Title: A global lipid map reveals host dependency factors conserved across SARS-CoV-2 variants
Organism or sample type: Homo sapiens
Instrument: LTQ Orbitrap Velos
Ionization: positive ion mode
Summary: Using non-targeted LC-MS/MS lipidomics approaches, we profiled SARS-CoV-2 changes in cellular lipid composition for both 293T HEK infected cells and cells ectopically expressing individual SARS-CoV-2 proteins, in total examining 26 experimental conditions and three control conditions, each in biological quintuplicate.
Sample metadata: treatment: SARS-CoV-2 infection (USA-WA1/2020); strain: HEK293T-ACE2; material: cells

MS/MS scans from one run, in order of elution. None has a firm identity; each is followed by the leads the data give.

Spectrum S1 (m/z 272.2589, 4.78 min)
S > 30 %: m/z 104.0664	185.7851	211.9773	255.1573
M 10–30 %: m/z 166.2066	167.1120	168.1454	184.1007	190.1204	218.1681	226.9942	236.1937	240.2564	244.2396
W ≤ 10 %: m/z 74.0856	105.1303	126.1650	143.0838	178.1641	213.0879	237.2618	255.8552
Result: Best ion formula, uncertain: C16H34NO2+. Some main peaks are unassigned, so the spectrum may be mixed.

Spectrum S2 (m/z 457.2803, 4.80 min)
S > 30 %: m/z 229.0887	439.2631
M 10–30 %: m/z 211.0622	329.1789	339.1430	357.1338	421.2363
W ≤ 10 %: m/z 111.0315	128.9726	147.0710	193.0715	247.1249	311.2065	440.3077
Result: Best ion formula, uncertain: C24H41O8+. A better scan would help confirm this. Some main peaks are unassigned, so the spectrum may be mixed.

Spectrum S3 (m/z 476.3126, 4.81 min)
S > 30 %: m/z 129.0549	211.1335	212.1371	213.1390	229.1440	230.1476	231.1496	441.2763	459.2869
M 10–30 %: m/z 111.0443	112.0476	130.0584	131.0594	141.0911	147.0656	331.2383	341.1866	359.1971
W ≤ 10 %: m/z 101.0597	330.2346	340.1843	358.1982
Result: Mass differences fit NH3 to 459.2869, H2O + NH3 to 441.2763. Fragments with one fitting formula: 147.0656 C6H11O4+, 141.0911 C8H13O2+, 129.0549 C6H9O3+, 111.0443 C6H7O2+, 101.0597 C5H9O2+. No confident formula. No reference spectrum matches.

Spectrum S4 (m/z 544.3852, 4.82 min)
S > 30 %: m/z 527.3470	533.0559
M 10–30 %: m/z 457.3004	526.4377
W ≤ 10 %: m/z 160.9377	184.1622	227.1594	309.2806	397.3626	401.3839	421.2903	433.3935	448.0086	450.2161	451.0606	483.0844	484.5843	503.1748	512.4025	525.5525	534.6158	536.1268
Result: Best ion formula, uncertain: C29H54NO8+. A better scan would help confirm this.

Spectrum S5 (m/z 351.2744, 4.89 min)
S > 30 %: m/z 133.0862 [C6H13O3+]
M 10–30 %: m/z 177.1128 [C8H17O4+]	239.1494 [C10H23O6+]
W ≤ 10 %: m/z 111.1174	113.1326 [C8H17+]	117.0911 [C6H13O2+]	135.1026	151.0970 [C6H15O4+]	157.1598	171.1205	172.1231	195.1229 [C8H19O5+]	201.1867	233.1188	351.2778 [C18H39O6+ (precursor)]
Result: [M+H]+ of C18H38O6; best candidate, uncertain: 3,6,9,12,15-Pentaoxatricosan-1-ol, CCCCCCCCOCCOCCOCCOCCOCCO. Likely class: Organooxygen compounds. Confidence 0.70.
Chance of each structure for C18H38O6 [M+H]+: 3,6,9,12,15-Pentaoxatricosan-1-ol, CCCCCCCCOCCOCCOCCOCCOCCO: 0.70 | something else: 0.30

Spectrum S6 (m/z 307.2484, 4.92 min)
S > 30 %: m/z 133.0862 [C6H13O3+]	195.1233 [C8H19O5+]
M 10–30 %: m/z 107.0704 [C4H11O3+]	151.0970 [C6H15O4+]	177.1125 [C8H17O4+]
W ≤ 10 %: m/z 111.1170	113.1328 [C8H17+]	157.1591 [C10H21O+]	201.1855 [C12H25O2+]	307.2505 [C16H35O5+ (precursor)]
Result: [M+H]+ of C16H34O5, probably CCCCCCCCOCCOCCOCCOCCO. Likely class: Organooxygen compounds. Confidence 0.82.
Chance of each structure for C16H34O5 [M+H]+: CCCCCCCCOCCOCCOCCOCCO: 0.82 | something else: 0.18

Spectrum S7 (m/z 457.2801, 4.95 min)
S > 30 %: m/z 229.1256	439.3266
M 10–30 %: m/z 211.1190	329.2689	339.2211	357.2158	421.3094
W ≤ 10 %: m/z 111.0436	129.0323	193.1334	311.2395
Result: Best ion formula, uncertain: C24H41O8+. A better scan would help confirm this. Some main peaks are unassigned, so the spectrum may be mixed.

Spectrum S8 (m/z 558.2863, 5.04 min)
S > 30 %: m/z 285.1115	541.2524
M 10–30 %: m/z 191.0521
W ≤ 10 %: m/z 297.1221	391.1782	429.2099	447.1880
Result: The ion is C34H40NO6+. A better scan would help confirm this.

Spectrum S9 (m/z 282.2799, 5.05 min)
S > 30 %: m/z 282.2798 [C18H36NO+ (precursor)]
M 10–30 %: m/z 97.1013 [C7H13+]	111.1170 [C8H15+]	114.0915 [C6H12NO+]	247.2426 [C18H31+]	265.2531 [C18H33O+]
W ≤ 10 %: m/z 95.0856 [C7H11+]	100.0759 [C5H10NO+]	109.1013 [C8H13+]	111.0806 [C7H11O+]	121.1012 [C9H13+]	125.0961 [C8H13O+]	125.1324 [C9H17+]	128.1073 [C7H14NO+]	135.1170 [C10H15+]	139.1122 [C9H15O+]	142.1228 [C8H16NO+]	149.1328 [C11H17+]	153.1279 [C10H17O+]	156.1385 [C9H18NO+]	163.1485	184.1699 [C11H22NO+]
Result: A weak lead: FA 18:1 amide, C18H35NO, [M+H]+. Confidence 0.61.

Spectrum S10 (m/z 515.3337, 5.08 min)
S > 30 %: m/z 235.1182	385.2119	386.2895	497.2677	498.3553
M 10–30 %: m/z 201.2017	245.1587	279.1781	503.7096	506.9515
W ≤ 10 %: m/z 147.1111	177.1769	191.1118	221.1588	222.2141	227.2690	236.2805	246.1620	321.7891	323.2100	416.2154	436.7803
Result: The ion is C26H47N2O8+. This ion alone may not settle the call. Some main peaks are unassigned, so the spectrum may be mixed.

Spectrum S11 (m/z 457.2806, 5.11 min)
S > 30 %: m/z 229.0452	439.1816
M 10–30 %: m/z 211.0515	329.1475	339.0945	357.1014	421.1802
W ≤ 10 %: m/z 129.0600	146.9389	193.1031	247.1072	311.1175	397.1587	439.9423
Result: Best ion formula, uncertain: C24H41O8+. A better scan would help confirm this. Some main peaks are unassigned, so the spectrum may be mixed.

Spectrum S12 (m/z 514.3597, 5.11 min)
S > 30 %: m/z 103.0392 [C4H7O3+]
M 10–30 %: m/z 133.0863 [C6H13O3+]	147.0656 [C6H11O4+]
W ≤ 10 %: m/z 113.1328	117.0912	157.1593 [C10H21O+]	177.1127 [C8H17O4+]	191.0923	201.1857 [C12H25O2+]	235.1185 [C10H19O6+]	245.2112	385.2078	514.3643 [C24H52NO10+ (precursor)]
Result: Best ion formula, uncertain: C24H52NO10+. Confidence 0.67.

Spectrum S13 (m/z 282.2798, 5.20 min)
S > 30 %: m/z 282.2800 [C18H36NO+ (precursor)]
M 10–30 %: m/z 247.2428 [C18H31+]	265.2534 [C18H33O+]
W ≤ 10 %: m/z 95.0857 [C7H11+]	97.1014 [C7H13+]	100.0760 [C5H10NO+]	109.1014 [C8H13+]	111.0806 [C7H11O+]	111.1171 [C8H15+]	114.0915 [C6H12NO+]	121.1015 [C9H13+]	123.1172 [C9H15+]	128.1073 [C7H14NO+]	135.1174 [C10H15+]	139.1122 [C9H15O+]	142.1233 [C8H16NO+]	149.1328 [C11H17+]	156.1384 [C9H18NO+]	163.1486	170.1547 [C10H20NO+]	177.1641	184.1702 [C11H22NO+]
Result: A weak lead: FA 18:1 amide, C18H35NO, [M+H]+. Confidence 0.61.

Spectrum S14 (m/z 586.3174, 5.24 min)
S > 30 %: m/z 135.0808 [C9H11O+]	285.1494 [C18H21O3+]	325.1809 [C21H25O3+]	569.2913 [C36H41O6+]
M 10–30 %: m/z 191.1074 [C12H15O2+]	419.2229 [C27H31O4+]
W ≤ 10 %: m/z 107.0494	133.0651 [C9H9O+]	173.0967 [C12H13O+]	457.2393	475.2493 [C30H35O5+]
Result: [M+NH4]+ of C36H40O6; a weak lead is CC(C)(c1ccc(O)cc1)c1ccc(OCC(O)COc2ccc(C(C)(C)c3ccc(OCC4CO4)cc3)cc2)cc1 or something close to it. Likely class: Benzene and substituted derivatives. Confidence 0.50.
Chance of each structure for C36H40O6 [M+NH4]+: CC(C)(c1ccc(O)cc1)c1ccc(OCC(O)COc2ccc(C(C)(C)c3ccc(OCC4CO4)cc3)cc2)cc1: 0.39 | CC1(C)c2ccc(cc2)OCC(O)COc2ccc(cc2)C(C)(C)c2ccc(cc2)OCC(O)COc2ccc1cc2: 0.32 | something else: 0.29

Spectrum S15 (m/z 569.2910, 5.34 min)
S > 30 %: m/z 135.0807 [C9H11O+]
M 10–30 %: m/z 173.0966 [C12H13O+]	285.1493 [C18H21O3+]	325.1807 [C21H25O3+]
W ≤ 10 %: m/z 107.0493 [C7H7O+]	133.0651 [C9H9O+]	191.1073	569.2913 [C36H41O6+ (precursor)]
Result: [M+H]+ of C36H40O6; a weak lead is CC(C)(c1ccc(O)cc1)c1ccc(OCC(O)COc2ccc(C(C)(C)c3ccc(OCC4CO4)cc3)cc2)cc1 or something close to it. Likely class: Benzene and substituted derivatives. Confidence 0.51.
Chance of each structure for C36H40O6 [M+H]+: CC1(C)c2ccc(cc2)OCC(O)COc2ccc(cc2)C(C)(C)c2ccc(cc2)OCC(O)COc2ccc1cc2: 0.30 | CC(C)(c1ccc(O)cc1)c1ccc(OCC(O)COc2ccc(C(C)(C)c3ccc(OCC4CO4)cc3)cc2)cc1: 0.25 | something else: 0.45
